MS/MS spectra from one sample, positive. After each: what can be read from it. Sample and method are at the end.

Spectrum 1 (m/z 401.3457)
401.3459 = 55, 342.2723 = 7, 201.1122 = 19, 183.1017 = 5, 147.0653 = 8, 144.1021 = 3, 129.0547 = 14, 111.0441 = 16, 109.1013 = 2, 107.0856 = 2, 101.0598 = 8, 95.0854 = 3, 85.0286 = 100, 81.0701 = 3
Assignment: Tentative composition C23H46NO4+. The selected precursor is its M+1 isotope peak. Estimated probability 0.63. RT = 10.4 min

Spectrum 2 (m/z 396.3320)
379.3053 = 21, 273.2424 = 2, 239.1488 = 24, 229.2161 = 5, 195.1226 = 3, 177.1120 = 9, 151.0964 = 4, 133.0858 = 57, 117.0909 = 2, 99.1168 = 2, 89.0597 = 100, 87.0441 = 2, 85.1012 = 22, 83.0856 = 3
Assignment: Mass differences fit NH3 to 379.3053. Fragments: 133.0858 C6H13O3+, 89.0597 C4H9O2+. [M+NH4]+ of C20H42O6; a weak lead is 2-[2-[2-[2-(2-decoxyethoxy)ethoxy]ethoxy]ethoxy]ethanol, CCCCCCCCCCOCCOCCOCCOCCOCCO or something close to it. Likely class: Organooxygen compounds. Estimated probability 0.52. RT = 10.4 min.
Possible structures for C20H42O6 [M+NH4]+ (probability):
- 2-[2-[2-[2-(2-decoxyethoxy)ethoxy]ethoxy]ethoxy]ethanol, CCCCCCCCCCOCCOCCOCCOCCOCCO 0.52
- CCCCC(C)CCCCOCCOCCOCCOCCOCCO 0.06
- CCCCCCC(C)CCOCCOCCOCCOCCOCCO 0.05
- CC(C)CCCCCCCOCCOCCOCCOCCOCCO 0.04
- CCCCCC(C)CCCOCCOCCOCCOCCOCCO 0.04
- none of these 0.29

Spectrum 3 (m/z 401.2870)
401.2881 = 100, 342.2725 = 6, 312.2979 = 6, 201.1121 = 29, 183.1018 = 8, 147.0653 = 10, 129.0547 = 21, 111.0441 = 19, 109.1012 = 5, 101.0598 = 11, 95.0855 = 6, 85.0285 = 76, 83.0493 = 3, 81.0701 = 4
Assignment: Likely formula C20H42O6 ([M+Na]+, ion C20H42NaO6+). Another ion of the same compound would help confirm this. Estimated probability 0.72. RT = 10.5 min

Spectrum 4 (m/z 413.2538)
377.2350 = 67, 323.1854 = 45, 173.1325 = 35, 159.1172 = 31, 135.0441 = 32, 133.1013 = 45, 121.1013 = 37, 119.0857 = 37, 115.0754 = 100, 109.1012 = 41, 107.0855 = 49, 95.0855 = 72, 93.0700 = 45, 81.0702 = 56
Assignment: Likely formula C22H36O7 ([M+H]+, ion C22H37O7+). Estimated probability 0.83. RT = 10.3 min

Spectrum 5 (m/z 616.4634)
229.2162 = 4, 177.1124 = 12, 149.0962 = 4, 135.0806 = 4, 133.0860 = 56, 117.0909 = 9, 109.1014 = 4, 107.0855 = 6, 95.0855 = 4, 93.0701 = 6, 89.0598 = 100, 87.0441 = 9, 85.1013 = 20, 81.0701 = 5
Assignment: [M+NH4]+ of C30H62O11; a weak lead is CCCCCCCCCCOCCOCCOCCOCCOCCOCCOCCOCCOCCOCCO or something close to it. Likely class: Organooxygen compounds. Estimated probability 0.51. RT = 10.4 min.
Possible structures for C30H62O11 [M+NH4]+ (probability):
- CCCCCCCCCCOCCOCCOCCOCCOCCOCCOCCOCCOCCOCCO 0.35
- none of these 0.65

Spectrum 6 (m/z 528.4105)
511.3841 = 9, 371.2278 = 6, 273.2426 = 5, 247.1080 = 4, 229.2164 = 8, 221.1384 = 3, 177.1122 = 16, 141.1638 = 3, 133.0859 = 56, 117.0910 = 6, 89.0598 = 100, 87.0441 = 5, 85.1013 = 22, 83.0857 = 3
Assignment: [M+NH4]+ of C26H54O9; a weak lead is CCCCCCCCCCOCCOCCOCCOCCOCCOCCOCCOCCO or something close to it. Likely class: Organooxygen compounds. Estimated probability 0.70. RT = 10.4 min.
Possible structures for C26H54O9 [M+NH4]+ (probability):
- CCCCCCCCCCOCCOCCOCCOCCOCCOCCOCCOCCO 0.70
- none of these 0.30

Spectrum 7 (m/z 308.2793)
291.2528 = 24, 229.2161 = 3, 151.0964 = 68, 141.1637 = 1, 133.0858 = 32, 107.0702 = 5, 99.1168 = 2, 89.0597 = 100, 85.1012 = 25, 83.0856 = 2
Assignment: Mass differences fit NH3 to 291.2528. Fragments: 291.2528 C16H35O4+, 151.0964 C6H15O4+, 107.0702 C4H11O3+, 85.1012 C6H13+. [M+NH4]+ of C16H34O4; a weak lead is 2-[2-(2-decoxyethoxy)ethoxy]ethanol, CCCCCCCCCCOCCOCCOCCO or something close to it. Likely class: Organooxygen compounds. Estimated probability 0.56. RT = 10.4 min.
Possible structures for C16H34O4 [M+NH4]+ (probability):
- 2-[2-(2-decoxyethoxy)ethoxy]ethanol, CCCCCCCCCCOCCOCCOCCO 0.56
- 2-[2-[2-(8-methylnonoxy)ethoxy]ethoxy]ethanol, CC(C)CCCCCCCOCCOCCOCCO 0.11
- none of these 0.33

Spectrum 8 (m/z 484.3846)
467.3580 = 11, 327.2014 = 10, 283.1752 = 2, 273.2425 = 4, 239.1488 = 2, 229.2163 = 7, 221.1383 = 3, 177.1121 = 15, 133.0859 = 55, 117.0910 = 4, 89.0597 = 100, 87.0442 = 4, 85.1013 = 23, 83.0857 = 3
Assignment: Mass differences fit NH3 to 467.3580. [M+NH4]+ of C24H50O8; a weak lead is CCCCCCCCCCOCCOCCOCCOCCOCCOCCOCCO or something close to it. Likely class: Organooxygen compounds. Estimated probability 0.66. RT = 10.4 min.
Possible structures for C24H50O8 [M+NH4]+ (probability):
- CCCCCCCCCCOCCOCCOCCOCCOCCOCCOCCO 0.66
- none of these 0.34

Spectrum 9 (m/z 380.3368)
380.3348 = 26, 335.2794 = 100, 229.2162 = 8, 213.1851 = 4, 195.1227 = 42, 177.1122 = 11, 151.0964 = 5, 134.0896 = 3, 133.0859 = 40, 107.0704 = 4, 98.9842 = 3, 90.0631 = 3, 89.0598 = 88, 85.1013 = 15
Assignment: Mass differences fit C2H7N to 335.2794. Main product ions: 335.2794 C18H39O5+, 195.1227 C8H19O5+, 151.0964 C6H15O4+, 85.1013 C6H13+. [M+NH4]+ of C20H42O5; probably 3,6,9,12-Tetraoxatetracosan-1-ol, CCCCCCCCCCCCOCCOCCOCCOCCO or a near isomer. Likely class: Organooxygen compounds. Estimated probability 0.77. RT = 10.5 min.
Possible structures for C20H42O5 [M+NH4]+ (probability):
- 3,6,9,12-Tetraoxatetracosan-1-ol, CCCCCCCCCCCCOCCOCCOCCOCCO 0.77
- none of these 0.23

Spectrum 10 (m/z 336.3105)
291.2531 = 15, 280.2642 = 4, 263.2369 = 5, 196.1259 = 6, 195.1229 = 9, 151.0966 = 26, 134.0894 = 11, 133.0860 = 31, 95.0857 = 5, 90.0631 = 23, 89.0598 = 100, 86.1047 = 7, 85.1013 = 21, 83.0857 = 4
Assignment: Mass differences fit C2H7N to 291.2531. [M+NH4]+ of C18H38O4; probably Triethylene Glycol Monododecyl Ether, CCCCCCCCCCCCOCCOCCOCCO or a near isomer. Estimated probability 0.78. RT = 10.5 min.
Possible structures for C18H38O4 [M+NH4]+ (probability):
- Triethylene Glycol Monododecyl Ether, CCCCCCCCCCCCOCCOCCOCCO 0.31
- none of these 0.69

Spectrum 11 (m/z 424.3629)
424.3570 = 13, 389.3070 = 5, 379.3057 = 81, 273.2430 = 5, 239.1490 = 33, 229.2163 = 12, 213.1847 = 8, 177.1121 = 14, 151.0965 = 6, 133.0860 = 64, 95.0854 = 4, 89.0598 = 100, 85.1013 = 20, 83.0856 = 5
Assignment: Mass differences fit C2H7N to 379.3057. [M+NH4]+ of C22H46O6; a weak lead is Laureth-5, CCCCCCCCCCCCOCCOCCOCCOCCOCCO or something close to it. Likely class: Organooxygen compounds. Estimated probability 0.68. RT = 10.5 min.
Possible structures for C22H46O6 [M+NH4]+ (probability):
- Laureth-5, CCCCCCCCCCCCOCCOCCOCCOCCOCCO 0.68
- CCCCCCCC(C)CCCOCCOCCOCCOCCOCCO 0.03
- CCCCCCCCC(C)CCOCCOCCOCCOCCOCCO 0.03
- none of these 0.26

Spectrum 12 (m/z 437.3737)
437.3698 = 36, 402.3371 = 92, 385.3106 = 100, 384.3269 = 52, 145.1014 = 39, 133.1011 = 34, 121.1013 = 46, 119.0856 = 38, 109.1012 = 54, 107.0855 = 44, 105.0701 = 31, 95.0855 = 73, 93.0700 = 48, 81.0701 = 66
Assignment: Mass differences fit H2O + NH3 to 402.3371. Ranked ion formulas (unconfirmed): C26H49N2O3+ 0.96. Top candidate: [M+H]+ of C26H48N2O3. Assuming C26H49N2O3+: fragment formulas: 402.3371 C26H44NO2+, 95.0855 C7H11+. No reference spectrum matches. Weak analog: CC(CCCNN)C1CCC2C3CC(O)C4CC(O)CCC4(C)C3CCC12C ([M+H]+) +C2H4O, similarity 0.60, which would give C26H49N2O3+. RT = 10.3 min

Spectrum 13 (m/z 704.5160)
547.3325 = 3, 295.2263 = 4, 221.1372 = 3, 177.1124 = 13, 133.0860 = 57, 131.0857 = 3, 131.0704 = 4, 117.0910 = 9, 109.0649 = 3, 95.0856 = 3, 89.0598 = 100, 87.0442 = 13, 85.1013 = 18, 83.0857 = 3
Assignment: [M+NH4]+ of C34H70O13; a weak lead is CCCCCCCCCCOCCOCCOCCOCCOCCOCCOCCOCCOCCOCCOCCOCCO or something close to it. Likely class: Organooxygen compounds. Estimated probability 0.52. RT = 10.3 min.
Possible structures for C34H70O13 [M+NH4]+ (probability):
- CCCCCCCCCCOCCOCCOCCOCCOCCOCCOCCOCCOCCOCCOCCOCCO 0.52
- none of these 0.48

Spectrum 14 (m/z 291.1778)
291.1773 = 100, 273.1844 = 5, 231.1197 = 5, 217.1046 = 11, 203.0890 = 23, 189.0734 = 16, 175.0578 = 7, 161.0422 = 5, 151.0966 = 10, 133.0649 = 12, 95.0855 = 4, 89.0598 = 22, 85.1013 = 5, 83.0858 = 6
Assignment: Tentative composition C18H27OS+. A better scan would help confirm this. Estimated probability 0.88. RT = 10.4 min

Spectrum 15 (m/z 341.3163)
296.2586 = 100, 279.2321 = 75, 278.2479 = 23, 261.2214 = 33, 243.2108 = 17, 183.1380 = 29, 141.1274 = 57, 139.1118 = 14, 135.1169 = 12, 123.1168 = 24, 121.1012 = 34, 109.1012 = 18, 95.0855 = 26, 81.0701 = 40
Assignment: Mass differences fit C2H7N to 296.2586. By mass alone: 141.1274 C9H17O+, 121.1012 C9H13+, 81.0701 C6H9+. Ranked ion formulas (unconfirmed): C20H41N2O2+ 0.37. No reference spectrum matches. RT = 10.3 min

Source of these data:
Source given for the study: environmental samples
MS platform: Q Exactive
Study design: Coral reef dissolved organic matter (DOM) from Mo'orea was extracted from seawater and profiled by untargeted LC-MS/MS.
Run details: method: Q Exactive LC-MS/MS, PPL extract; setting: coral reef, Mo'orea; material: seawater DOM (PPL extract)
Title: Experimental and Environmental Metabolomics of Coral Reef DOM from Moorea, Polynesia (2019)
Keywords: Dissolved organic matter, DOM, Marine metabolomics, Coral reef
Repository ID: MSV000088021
